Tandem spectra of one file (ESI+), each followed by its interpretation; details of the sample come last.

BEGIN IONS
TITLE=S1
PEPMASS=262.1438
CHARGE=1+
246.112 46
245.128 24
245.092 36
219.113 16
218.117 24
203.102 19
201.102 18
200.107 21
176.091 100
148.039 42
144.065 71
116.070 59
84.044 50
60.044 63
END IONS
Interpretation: Ion formula C15H20NO3+; adduct and structure open. This scan alone may not settle the call. (p = 0.97). Observed at 98 s.
Possible structures for C15H19NO3 [M+H]+ (probability): CC1=C2CC34OC3(C)CC3NC34C(C)CC2OC1=O, p=27%; O=C1C=C2C(CCN3C(=O)CC4CCCCC243)CO1, p=23%; not listed, p=50%
Peaks: 246.112 C14H16NO3+ (loss of CH4); 218.117 C13H16NO2+ (loss of C2H4O); 200.107 C13H14NO+ (loss of C2H6O2); 148.039 C8H6NO2+; 144.065 C6H10NO3+; 116.070 C5H10NO2+; 84.044 C4H6NO+; 60.044 C2H6NO+

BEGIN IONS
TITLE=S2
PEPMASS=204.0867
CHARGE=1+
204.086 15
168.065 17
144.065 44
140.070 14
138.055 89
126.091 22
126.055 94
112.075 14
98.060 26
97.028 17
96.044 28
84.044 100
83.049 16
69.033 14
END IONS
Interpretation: [M+H-H2O]+ of C8H15NO6; a weak lead is N-acetylglucosamine, CC(=O)NC1C(O)OC(CO)C(O)C1O or something close to it. Class: Organooxygen compounds. (p = 0.70). Observed at 99 s.
Possible structures (probability): N-acetylglucosamine, CC(=O)NC1C(O)OC(CO)C(O)C1O as [M+H-H2O]+, p=27%; N-Acetyl-D-Mannosamine, CC(=O)NC(C=O)C(O)C(O)C(O)CO as [M+H-H2O]+, p=12%; CC(=O)NC1C2OCC(O2)C(O)C1O as [M+H]+, p=10%; CC(=O)NC1C(O)C(O)OC(CO)C1O as [M+H-H2O]+, p=4%; not listed, p=47%
Peaks: 204.086 precursor; 168.065 C8H10NO3+ (loss of 2 H2O); 144.065 C6H10NO3+ (loss of C2H4O2); 140.070 C7H10NO2+ (loss of CH2O2 + H2O); 138.055 C7H8NO2+ (loss of CH6O3); 126.091 C7H12NO+ (loss of CH2O4); 126.055 C6H8NO2+ (loss of C2H6O3); 112.075 C6H10NO+ (loss of C2H4O4); 98.060 C5H8NO+; 97.028 C5H5O2+; 96.044 C5H6NO+; 84.044 C4H6NO+; 83.049 C5H7O+; 69.033 C4H5O+

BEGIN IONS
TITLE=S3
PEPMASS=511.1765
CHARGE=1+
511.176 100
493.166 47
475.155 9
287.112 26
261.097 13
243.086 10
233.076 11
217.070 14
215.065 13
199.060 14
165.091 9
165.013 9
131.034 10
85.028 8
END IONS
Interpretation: Neutral losses: H2O to 493.166, 2 H2O to 475.155. Tentative formulas, best first: C19H31N2O14+ 0.77. Assuming C19H31N2O14+: fragment formulas: 493.166 C19H29N2O13+, 475.155 C19H27N2O12+, 287.112 C13H19O7+, 261.097 C11H17O7+, 243.086 C11H15O6+, 233.076 C8H13N2O6+, 217.070 C9H13O6+, 215.065 C8H11N2O5+, 199.060 C9H11O5+, 165.091 C10H13O2+, 165.013 C3H5N2O6+, 131.034 C5H7O4+, 85.028 C4H5O2+. Observed at 100 s.

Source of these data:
Acquired on: Orbitrap Fusion Lumos
Material: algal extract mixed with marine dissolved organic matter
Method: positive mode, MS2, Orbitrap Fusion Lumos
Project: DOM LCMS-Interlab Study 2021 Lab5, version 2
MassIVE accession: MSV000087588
